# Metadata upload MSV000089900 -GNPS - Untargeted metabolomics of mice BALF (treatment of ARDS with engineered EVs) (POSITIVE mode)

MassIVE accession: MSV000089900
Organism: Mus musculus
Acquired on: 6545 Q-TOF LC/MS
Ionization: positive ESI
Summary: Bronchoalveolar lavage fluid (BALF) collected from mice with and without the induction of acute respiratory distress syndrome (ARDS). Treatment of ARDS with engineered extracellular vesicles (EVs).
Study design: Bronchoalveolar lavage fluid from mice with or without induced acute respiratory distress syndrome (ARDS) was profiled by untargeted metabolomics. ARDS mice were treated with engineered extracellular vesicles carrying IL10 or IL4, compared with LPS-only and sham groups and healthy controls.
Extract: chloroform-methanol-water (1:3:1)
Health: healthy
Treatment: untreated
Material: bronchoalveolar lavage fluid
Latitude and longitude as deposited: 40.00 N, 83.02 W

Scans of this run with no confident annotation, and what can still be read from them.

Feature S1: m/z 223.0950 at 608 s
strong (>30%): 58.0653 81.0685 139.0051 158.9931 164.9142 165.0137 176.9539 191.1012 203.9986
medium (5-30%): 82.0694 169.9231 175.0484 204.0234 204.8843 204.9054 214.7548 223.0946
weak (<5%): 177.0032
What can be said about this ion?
Best ion formula, uncertain: C10H16NaO4+. This scan alone may not settle the call. Much of the strong signal is not assigned to this ion.

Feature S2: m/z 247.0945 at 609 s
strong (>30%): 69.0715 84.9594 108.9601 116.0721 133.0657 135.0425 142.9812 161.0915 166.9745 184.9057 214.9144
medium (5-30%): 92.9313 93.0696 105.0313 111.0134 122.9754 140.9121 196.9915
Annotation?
Best ion formula, uncertain: C12H16NaO4+. Much of the strong signal is not assigned to this ion.

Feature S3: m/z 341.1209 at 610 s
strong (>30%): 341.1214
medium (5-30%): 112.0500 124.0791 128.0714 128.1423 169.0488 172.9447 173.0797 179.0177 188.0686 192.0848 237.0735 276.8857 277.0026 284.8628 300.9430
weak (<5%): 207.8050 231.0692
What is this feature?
Unassigned.

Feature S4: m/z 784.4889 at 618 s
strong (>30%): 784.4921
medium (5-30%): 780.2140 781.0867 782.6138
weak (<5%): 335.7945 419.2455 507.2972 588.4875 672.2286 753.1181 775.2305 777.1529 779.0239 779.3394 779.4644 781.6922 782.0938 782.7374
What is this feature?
Best ion formula, uncertain: C34H74NO18+. This scan alone may not settle the call.

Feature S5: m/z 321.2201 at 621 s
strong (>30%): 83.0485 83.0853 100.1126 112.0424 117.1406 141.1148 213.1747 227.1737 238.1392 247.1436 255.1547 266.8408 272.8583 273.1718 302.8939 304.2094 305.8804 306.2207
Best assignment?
No confident match or formula.

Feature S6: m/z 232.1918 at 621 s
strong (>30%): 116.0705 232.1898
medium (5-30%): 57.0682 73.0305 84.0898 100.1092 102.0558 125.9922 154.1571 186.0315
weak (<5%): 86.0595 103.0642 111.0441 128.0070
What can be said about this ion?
The ion is C12H26NO3+. This scan alone may not settle the call. Estimated probability 0.97.
Peaks: 86.0595 C4H8NO+; 102.0558 C4H8NO2+; 111.0441 C6H7O2+; 116.0705 C5H10NO2+; 232.1898 C12H26NO3+ (precursor)

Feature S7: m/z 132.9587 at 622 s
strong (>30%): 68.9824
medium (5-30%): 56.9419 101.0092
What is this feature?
Reads as inorganic or metal-containing ion. Estimated probability 0.80.

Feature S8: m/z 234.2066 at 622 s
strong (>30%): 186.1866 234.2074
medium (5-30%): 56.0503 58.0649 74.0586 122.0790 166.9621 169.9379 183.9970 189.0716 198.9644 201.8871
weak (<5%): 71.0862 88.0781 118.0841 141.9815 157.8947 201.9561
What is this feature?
Likely formula C12H27NO3 ([M+H]+, ion C12H28NO3+). Estimated probability 0.81.
Peaks: 56.0503 C3H6N+; 58.0649 C3H8N+; 71.0862 C5H11+; 186.1866 C11H24NO+; 234.2074 C12H28NO3+ (precursor)

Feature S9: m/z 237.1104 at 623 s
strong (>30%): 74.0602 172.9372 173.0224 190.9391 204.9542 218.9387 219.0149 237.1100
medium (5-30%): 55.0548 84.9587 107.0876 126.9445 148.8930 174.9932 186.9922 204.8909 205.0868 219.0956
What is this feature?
No annotation.

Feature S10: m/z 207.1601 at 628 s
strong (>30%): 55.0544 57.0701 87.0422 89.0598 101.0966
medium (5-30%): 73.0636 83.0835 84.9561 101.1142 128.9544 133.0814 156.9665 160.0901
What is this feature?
Likely Triethylene glycol monobutyl ether, CCCCOCCOCCOCCO (C10H22O4, [M+H]+). Class: Organooxygen compounds. Estimated probability 0.87.
Candidates for C10H22O4 [M+H]+, with the chance of each: Triethylene glycol monobutyl ether, CCCCOCCOCCOCCO (87%); none of these (13%)
Peaks: 55.0544 C4H7+; 57.0701 C4H9+ (piece *CCCC); 73.0636 C4H9O+ (piece *OCCCC); 89.0598 C4H9O2+ (piece *CCOCCO); 101.0966 C6H13O+ (piece *CCOCCCC)

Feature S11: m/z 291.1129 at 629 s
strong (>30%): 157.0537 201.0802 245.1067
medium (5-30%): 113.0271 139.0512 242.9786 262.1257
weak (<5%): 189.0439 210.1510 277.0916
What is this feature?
Neutral losses: CH2O2 to 245.1067. Formula candidates: C10H19N4O4S+, score 0.47.

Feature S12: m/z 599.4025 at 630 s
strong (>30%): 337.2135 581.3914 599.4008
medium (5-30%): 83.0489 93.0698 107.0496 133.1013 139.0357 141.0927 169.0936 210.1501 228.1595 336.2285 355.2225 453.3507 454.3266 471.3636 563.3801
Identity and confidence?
Likely formula C30H54N4O8 ([M+H]+, ion C30H55N4O8+). This scan alone may not settle the call. Estimated probability 0.89.
Candidates for C30H54N4O8 [M+H]+, with the chance of each: O=C(O)CCCCC(=O)NCCCCCCNC(=O)CCCCC(=O)NCCCCCCNC(=O)CCCCC(=O)O (in silico) (10%); O=C(O)CCCCCNC(=O)CCCCCNC(=O)CCCCCNC(=O)CCCCCNC(=O)CCCCC(=O)O (4%); none of these (86%)
Peaks: 83.0489 C5H7O+; 93.0698 C7H9+; 107.0496 C7H7O+; 133.1013 C10H13+; 139.0357 C2H7N2O5+; 210.1501 C12H20NO2+; 228.1595 C12H22NO3+; 336.2285 C18H30N3O3+; 337.2135 C18H29N2O4+; 355.2225 C18H31N2O5+; 454.3266 C24H44N3O5+; 563.3801 C30H51N4O6+; 581.3914 C30H53N4O7+; 599.4008 C30H55N4O8+ (precursor)

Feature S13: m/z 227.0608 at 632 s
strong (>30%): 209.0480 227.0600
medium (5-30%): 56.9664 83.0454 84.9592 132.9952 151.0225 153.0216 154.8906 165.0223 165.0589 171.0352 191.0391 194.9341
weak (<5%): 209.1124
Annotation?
Probably not a sample metabolite as such: calcium adduct ion, CaC9H15O4+. Estimated probability 0.86.

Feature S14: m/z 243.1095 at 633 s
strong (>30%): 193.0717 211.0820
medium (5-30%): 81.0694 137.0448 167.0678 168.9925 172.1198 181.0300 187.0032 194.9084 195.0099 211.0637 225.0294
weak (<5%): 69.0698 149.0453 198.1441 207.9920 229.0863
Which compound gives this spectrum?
Best ion formula, uncertain: C9H15N4O4+. Estimated probability 0.55.
Peaks: 69.0698 C5H9+; 81.0694 C6H9+; 137.0448 C5H5N4O+; 149.0453 C6H5N4O+; 193.0717 C8H9N4O2+; 211.0820 C8H11N4O3+

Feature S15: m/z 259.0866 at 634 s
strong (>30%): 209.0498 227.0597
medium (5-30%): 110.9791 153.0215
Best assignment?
Reads as metal adduct ion. Estimated probability 0.77.

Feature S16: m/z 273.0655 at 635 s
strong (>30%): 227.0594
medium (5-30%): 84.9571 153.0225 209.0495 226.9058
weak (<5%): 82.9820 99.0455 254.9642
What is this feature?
Neutral losses: CH2O2 to 227.0594, CH2O2 + H2O to 209.0495. Formula candidates: C9H13N4O4S+, score 0.67. The first would be C9H12N4O4S as [M+H]+. Assuming C9H13N4O4S+: assigned ions: 227.0594 C8H11N4O2S+, 209.0495 C8H9N4OS+.

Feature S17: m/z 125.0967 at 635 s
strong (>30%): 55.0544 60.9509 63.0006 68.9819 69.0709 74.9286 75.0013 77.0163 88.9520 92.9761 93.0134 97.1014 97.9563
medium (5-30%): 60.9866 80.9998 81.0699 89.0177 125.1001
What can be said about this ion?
Best ion formula, uncertain: C8H13O+. Much of the strong signal is not assigned to this ion.

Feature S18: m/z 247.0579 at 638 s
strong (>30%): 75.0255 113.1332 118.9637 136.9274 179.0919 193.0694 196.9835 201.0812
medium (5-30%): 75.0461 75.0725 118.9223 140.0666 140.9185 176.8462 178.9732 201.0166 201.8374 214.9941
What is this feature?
Neutral losses: C2H6O to 201.0166.

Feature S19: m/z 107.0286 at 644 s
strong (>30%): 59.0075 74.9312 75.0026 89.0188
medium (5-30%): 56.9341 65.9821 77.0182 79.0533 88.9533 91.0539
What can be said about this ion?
Neutral losses: H2O to 89.0188, CH2O to 77.0182, CH4O to 75.0026.

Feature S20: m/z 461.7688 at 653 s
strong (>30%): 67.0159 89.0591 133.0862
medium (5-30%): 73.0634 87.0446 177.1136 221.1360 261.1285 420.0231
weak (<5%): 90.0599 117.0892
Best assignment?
Not annotated.

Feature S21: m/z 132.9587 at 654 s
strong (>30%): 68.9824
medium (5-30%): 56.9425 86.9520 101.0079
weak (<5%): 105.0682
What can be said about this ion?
Reads as inorganic or metal-containing ion. Estimated probability 0.80.

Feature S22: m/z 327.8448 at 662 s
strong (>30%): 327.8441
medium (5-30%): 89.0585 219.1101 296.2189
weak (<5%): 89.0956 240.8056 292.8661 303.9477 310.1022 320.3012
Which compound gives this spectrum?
Unassigned.

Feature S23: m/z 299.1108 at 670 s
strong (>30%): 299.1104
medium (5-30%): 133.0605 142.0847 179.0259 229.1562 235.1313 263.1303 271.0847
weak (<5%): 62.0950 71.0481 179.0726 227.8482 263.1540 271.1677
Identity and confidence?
Best ion formula, uncertain: C12H20NaO7+.

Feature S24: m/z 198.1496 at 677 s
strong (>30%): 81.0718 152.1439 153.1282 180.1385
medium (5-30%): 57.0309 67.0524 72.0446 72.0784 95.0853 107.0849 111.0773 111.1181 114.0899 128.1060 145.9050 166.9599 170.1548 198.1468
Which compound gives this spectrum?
Likely formula C11H19NO2 ([M+H]+, ion C11H20NO2+). Estimated probability 0.82.
Peaks: 72.0446 C3H6NO+; 95.0853 C7H11+; 107.0849 C8H11+; 128.1060 C7H14NO+; 152.1439 C10H18N+; 153.1282 C10H17O+; 170.1548 C10H20NO+; 180.1385 C11H18NO+; 198.1468 C11H20NO2+ (precursor)

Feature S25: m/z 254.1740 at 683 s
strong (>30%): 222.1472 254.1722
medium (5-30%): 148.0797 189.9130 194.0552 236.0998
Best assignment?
Neutral losses: CH4O to 222.1472. Formula candidates: C14H24NO3+, score 0.15.
